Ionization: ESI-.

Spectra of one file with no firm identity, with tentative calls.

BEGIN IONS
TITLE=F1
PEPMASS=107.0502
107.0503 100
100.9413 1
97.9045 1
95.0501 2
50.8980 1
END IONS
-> Ion formula C7H7O-; adduct and structure open.

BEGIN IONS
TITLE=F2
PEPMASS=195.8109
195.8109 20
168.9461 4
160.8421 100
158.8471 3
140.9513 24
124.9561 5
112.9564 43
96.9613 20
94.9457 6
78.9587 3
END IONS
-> Likely inorganic or metal-containing ion. Confidence 0.80.

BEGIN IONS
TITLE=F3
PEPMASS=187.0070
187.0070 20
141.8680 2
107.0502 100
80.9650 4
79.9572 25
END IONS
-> Likely p-Cresol sulfate, Cc1ccc(OS(=O)(=O)O)cc1 (C7H8O4S, [M-H]-). Confidence 0.74.
Fragment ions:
107.0502 C7H7O- (piece *Oc1ccc(C)cc1)
187.0070 C7H7O4S- (precursor)
Structure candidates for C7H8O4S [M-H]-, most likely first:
p-Cresol sulfate, Cc1ccc(OS(=O)(=O)O)cc1: 0.74
o-cresol sulfate, Cc1ccccc1OS(=O)(=O)O: 0.05
none of these: 0.21

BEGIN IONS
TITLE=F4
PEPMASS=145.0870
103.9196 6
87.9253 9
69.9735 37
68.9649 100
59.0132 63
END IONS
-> C7H13O3-; most likely C7H14O3 as [M-H]-. No structure assigned. Some main peaks are unassigned, so the spectrum may be mixed.

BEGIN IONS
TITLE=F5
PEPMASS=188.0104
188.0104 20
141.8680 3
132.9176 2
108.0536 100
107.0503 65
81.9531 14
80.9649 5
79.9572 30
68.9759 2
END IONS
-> Precursor loses SO3 to 108.0536. No formula scored well. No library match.

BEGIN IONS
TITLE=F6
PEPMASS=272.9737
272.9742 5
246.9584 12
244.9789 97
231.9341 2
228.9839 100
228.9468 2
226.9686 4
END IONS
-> Likely inorganic or metal-containing ion. Confidence 0.80.

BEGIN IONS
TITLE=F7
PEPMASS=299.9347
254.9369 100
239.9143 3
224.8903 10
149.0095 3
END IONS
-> Likely inorganic or metal-containing ion. Confidence 0.80.

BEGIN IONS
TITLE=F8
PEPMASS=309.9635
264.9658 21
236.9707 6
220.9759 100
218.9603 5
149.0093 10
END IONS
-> Likely inorganic or metal-containing ion. Confidence 0.80.

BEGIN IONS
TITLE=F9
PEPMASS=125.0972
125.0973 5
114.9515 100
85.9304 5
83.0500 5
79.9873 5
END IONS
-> C8H13O-; most likely C8H14O as [M-H]-. No structure assigned. Some main peaks are unassigned, so the spectrum may be mixed.

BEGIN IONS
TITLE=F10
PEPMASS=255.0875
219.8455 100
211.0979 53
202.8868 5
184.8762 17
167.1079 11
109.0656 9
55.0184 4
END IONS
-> C12H15O6-; most likely C12H16O6 as [M-H]-. No structure assigned. Some main peaks are unassigned, so the spectrum may be mixed.

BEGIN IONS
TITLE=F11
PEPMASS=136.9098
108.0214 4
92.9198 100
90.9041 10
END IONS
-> Precursor loses CO2 to 92.9198, CH2O2 to 90.9041. No formula scored well. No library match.

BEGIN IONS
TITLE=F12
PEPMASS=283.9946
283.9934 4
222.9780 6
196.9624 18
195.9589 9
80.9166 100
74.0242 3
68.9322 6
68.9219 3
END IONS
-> Likely inorganic or metal-containing ion. Confidence 0.80.

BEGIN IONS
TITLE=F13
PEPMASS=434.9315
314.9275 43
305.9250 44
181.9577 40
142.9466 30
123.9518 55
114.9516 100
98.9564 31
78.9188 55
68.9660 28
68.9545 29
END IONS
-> Likely inorganic or metal-containing ion. Confidence 0.80.

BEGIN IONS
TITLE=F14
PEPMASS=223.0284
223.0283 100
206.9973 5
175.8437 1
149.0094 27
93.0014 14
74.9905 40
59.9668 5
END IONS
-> Tentative formulas, best first: C7H11O6S- (45% of fragment height). The first would be C7H12O6S as [M-H]-. Assuming C7H11O6S-: fragments: 206.9973 C6H7O6S-, 149.0094 C4H5O6-, 93.0014 C2H5O2S-, 74.9905 C2H3OS-. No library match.

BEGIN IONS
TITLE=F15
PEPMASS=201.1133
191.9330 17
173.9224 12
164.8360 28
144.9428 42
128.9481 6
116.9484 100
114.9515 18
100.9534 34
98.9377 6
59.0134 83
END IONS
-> Ion formula C10H17O4-; adduct and structure open. Some main peaks are unassigned, so the spectrum may be mixed.

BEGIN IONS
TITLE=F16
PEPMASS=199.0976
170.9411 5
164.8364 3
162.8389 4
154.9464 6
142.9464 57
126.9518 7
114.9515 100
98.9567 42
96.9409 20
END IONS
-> Best ion formula, uncertain: C10H15O4-. Some main peaks are unassigned, so the spectrum may be mixed.

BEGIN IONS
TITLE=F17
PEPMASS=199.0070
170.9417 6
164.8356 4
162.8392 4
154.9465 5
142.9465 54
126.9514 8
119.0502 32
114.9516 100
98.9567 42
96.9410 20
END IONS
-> Likely inorganic or metal-containing ion. Confidence 0.80.

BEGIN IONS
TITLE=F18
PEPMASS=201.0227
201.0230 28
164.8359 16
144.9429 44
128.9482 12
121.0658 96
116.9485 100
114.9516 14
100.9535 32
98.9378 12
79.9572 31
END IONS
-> Precursor loses SO3 to 121.0658. No formula scored well. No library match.

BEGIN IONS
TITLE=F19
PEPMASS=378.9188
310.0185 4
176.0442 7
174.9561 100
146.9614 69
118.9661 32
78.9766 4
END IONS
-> Likely inorganic or metal-containing ion. Confidence 0.80.

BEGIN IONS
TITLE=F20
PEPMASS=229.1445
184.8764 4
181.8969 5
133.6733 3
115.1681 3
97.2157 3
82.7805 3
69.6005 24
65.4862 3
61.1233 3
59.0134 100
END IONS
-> C12H21O4-; most likely C12H22O4 as [M-H]-. No structure assigned. Confidence 0.93.
Fragment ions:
59.0134 C2H3O2-

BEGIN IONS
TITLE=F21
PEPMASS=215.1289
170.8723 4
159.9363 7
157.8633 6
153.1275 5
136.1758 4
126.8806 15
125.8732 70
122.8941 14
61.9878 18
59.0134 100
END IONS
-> Ion formula C11H19O4-; adduct and structure open. Some main peaks are unassigned, so the spectrum may be mixed.

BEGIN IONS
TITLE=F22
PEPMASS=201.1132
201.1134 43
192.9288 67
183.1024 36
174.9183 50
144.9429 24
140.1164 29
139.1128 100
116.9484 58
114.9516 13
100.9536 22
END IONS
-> [M-H]- of C10H18O4; a weak lead is Sebacic acid, O=C(O)CCCCCCCCC(=O)O or something close to it. Some main peaks are unassigned, so the spectrum may be mixed.

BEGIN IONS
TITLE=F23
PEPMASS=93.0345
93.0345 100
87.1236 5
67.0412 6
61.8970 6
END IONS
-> Best ion formula, uncertain: C6H5O-.

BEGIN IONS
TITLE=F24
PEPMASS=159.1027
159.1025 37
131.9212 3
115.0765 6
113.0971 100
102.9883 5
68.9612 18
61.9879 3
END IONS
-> Best ion formula, uncertain: C8H15O3-. This spectrum alone may not be enough to confirm it. Confidence 0.82.
Fragment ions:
113.0971 C7H13O- loss of CH2O2
115.0765 C6H11O2- loss of C2H4O
159.1025 C8H15O3- (precursor)

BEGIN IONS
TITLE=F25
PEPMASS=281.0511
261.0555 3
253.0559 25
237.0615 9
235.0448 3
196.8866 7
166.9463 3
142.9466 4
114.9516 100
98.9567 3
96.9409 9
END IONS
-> Likely inorganic or metal-containing ion. Confidence 0.80.

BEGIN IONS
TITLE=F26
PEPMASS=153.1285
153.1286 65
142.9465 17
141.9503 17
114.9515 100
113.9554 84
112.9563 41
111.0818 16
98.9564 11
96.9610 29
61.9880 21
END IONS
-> Best ion formula, uncertain: C10H17O-. Some main peaks are unassigned, so the spectrum may be mixed.

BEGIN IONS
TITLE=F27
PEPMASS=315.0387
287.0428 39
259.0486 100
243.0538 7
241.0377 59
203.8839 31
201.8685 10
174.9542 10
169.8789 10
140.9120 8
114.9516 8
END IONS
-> Precursor loses CO to 287.0428, C2H2O3 to 241.0377. No formula scored well. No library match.

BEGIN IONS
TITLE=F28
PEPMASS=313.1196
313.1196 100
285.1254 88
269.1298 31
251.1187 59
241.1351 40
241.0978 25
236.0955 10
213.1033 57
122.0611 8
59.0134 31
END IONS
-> C17H17N2O4-; most likely C17H18N2O4 as [M-H]-. No structure assigned. Confidence 0.94.
Fragment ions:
59.0134 C2H3O2-
122.0611 C7H8NO-
213.1033 C13H13N2O-
236.0955 C15H12N2O-•
241.0978 C14H13N2O2- loss of C3H4O2
241.1351 C15H17N2O- loss of C2O3
251.1187 C16H15N2O- loss of CH2O3
269.1298 C16H17N2O2- loss of CO2
313.1196 C17H17N2O4- (precursor)
Structure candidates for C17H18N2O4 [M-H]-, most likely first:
C=CC1=C(C)C(=O)NC1=Cc1[nH]c(C=O)c(CCC(=O)O)c1C: 0.29
C=CC1=C(C)C(=Cc2[nH]c(C=O)c(CCC(=O)O)c2C)NC1=O: 0.15
none of these: 0.56

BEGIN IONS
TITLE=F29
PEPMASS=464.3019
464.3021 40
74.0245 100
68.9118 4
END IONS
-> [M-H]- of C26H43NO6; best candidate, uncertain: glycocholic acid, CC(CCC(=O)NCC(=O)O)C1CCC2C3C(O)CC4CC(O)CCC4(C)C3CC(O)C12C. Confidence 0.52.
Fragment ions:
74.0245 C2H4NO2-
464.3021 C26H42NO6- (precursor)
Structure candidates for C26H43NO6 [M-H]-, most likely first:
glycocholic acid, CC(CCC(=O)NCC(=O)O)C1CCC2C3C(O)CC4CC(O)CCC4(C)C3CC(O)C12C: 0.52
glycohyocholic acid, CC(CCC(=O)NCC(=O)O)C1CCC2C3C(O)C(O)C4CC(O)CCC4(C)C3CCC12C: 0.08
CC(CCC(=O)NCC(=O)O)C1CCC2C3CC(O)C4CC(O)CCC4(C)C3CC(O)C12C: 0.05
CC(CCC(=O)NCC(=O)O)C1CCC2C3(O)CCC4CC(O)CCC4(C)C3CC(O)C12C: 0.05
none of these: 0.30

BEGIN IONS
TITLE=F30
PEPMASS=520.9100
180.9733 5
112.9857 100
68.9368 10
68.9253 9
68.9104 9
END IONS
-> Likely inorganic or metal-containing ion. Confidence 0.80.

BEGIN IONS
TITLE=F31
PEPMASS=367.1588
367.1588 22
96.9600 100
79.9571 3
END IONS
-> [M-H]- of C19H28O5S; best candidate, uncertain: dehydroepiandrosterone sulfate, CC12CCC3C(CC=C4CC(OS(=O)(=O)O)CCC43C)C1CCC2=O. Class: Steroids and steroid derivatives. Confidence 0.66.
Fragment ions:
96.9600 HO4S-
367.1588 C19H27O5S- (precursor)
Structure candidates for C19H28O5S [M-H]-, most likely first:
dehydroepiandrosterone sulfate, CC12CCC3C(CC=C4CC(OS(=O)(=O)O)CCC43C)C1CCC2=O: 0.66
CC1CC2C(CC=C3CC(OS(=O)(=O)O)CCC32C)C2CCC(=O)C12: 0.06
none of these: 0.28

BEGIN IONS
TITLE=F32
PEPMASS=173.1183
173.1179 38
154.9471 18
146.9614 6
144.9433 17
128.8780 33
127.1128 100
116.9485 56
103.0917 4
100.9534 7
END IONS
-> Ion formula C9H17O3-; adduct and structure open.

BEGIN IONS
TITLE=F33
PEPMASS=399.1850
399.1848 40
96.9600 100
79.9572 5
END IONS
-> Best ion formula, uncertain: C20H31O6S-. Confidence 0.81.
Fragment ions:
96.9600 HO4S-
399.1848 C20H31O6S- (precursor)

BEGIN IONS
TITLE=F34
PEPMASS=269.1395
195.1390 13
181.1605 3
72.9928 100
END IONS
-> [M-H]- of C14H22O5; best candidate, uncertain: O=C(O)C(O)C(C(=O)O)C12CCCCC1CCCC2. Confidence 0.51.
Fragment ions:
72.9928 C2HO3-
195.1390 C12H19O2- loss of C2H2O3
Structure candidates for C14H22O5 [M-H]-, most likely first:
O=C(O)C(O)C(C(=O)O)C12CCCCC1CCCC2: 0.51
O=C(O)C(O)C(C(=O)O)C1CCCC2CCCCC21: 0.05
none of these: 0.44
